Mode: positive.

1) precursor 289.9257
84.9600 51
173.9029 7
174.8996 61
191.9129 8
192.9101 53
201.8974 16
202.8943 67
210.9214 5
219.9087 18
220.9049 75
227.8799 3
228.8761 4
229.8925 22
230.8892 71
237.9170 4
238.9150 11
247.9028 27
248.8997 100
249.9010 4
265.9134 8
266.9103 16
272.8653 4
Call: Likely inorganic or metal-containing ion. RT 1.2 min.

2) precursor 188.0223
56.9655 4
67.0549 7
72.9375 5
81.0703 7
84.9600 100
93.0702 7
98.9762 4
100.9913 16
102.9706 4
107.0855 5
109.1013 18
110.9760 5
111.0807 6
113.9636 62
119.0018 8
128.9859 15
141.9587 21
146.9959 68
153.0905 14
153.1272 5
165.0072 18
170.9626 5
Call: No annotation. RT 1.6 min.

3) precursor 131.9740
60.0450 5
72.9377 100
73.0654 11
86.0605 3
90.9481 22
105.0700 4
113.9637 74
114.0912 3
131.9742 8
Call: Likely inorganic or metal-containing ion. RT 3.7 min.

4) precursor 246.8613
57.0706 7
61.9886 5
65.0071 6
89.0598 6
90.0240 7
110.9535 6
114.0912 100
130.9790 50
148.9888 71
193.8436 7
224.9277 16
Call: Not annotated. RT 5.4 min.

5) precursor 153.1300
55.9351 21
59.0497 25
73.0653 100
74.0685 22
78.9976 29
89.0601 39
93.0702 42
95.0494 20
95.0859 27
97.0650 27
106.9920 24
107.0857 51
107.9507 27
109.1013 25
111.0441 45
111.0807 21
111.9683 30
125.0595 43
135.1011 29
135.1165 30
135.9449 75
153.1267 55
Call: Unknown. RT 6.9 min.

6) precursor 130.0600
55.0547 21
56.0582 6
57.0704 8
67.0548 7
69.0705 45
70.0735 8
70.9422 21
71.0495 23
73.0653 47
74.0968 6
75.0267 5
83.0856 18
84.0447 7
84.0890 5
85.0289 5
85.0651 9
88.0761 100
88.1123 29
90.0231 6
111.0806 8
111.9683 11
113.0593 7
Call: By mass alone: 85.0289 C4H5O2+, 84.0447 C4H6NO+. RT 7.1 min.

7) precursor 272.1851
81.0705 6 C6H9+ loss of C8H17NO4
109.1013 6 C8H13+ loss of C6H13NO4
114.0913 3
133.0648 6 C9H9O+ loss of C5H17NO3
135.0810 4 C9H11O+ loss of C5H15NO3
168.1381 31 C10H18NO+ loss of C4H8O3
169.0860 22 C9H13O3+ loss of C5H13NO
192.1384 23 C12H18NO+ loss of C2H8O3
196.1328 100 C11H18NO2+ loss of C3H8O2
197.1370 4
202.0297 5
240.0396 7
240.2318 43
241.2364 8
254.1756 30 C14H24NO3+ loss of H2O
258.0507 6
Call: Likely formula C14H25NO4 ([M+H]+, ion C14H26NO4+). RT 7.9 min.

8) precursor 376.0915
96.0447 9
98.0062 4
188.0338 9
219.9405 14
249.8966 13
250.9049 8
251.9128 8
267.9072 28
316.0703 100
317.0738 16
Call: Mass differences fit C2H4O2 to 316.0703. By mass alone: 96.0447 C5H6NO+. RT 8.5 min.

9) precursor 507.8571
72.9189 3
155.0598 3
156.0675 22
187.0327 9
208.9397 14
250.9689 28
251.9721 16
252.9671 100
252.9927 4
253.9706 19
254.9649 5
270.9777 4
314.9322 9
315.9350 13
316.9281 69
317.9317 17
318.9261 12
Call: Likely inorganic or metal-containing ion. RT 8.9 min.

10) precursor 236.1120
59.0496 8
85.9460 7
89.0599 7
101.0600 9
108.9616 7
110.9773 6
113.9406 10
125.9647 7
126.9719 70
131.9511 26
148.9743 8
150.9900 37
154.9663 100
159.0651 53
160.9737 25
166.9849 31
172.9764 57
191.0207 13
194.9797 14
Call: Likely formula C9H14O6 ([M+NH4]+, ion C9H18NO6+). Some main peaks are unassigned, so the spectrum may be mixed. RT 14.2 min.

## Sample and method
Organisms in the study include: Bacteria, Fungi
Acquired on: Q Exactive Plus
This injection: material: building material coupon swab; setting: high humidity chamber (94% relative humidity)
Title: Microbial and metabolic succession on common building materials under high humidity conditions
Tags: metabolomics, built environment
